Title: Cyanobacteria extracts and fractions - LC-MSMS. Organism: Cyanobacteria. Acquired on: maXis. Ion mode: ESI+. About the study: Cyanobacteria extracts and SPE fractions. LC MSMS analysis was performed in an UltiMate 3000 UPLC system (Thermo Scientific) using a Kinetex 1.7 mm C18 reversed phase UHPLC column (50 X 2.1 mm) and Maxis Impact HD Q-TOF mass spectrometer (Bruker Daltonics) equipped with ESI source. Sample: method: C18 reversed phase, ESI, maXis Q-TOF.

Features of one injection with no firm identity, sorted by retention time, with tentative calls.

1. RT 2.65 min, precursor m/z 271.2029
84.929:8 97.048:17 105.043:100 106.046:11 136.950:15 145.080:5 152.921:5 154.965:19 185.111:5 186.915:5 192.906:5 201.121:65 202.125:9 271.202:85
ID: Tentative formulas, best first: C14H27N2O3+, score 0.17.

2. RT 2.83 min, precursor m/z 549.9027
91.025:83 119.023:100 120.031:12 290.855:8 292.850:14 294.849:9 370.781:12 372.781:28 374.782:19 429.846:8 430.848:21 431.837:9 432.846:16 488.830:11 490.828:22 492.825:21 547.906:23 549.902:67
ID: Likely inorganic or metal-containing ion.

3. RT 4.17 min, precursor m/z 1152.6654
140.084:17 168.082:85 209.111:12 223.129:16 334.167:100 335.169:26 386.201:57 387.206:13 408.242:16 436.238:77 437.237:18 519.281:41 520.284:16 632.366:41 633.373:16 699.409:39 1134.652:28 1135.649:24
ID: Losses from the precursor: H2O to 1134.652.
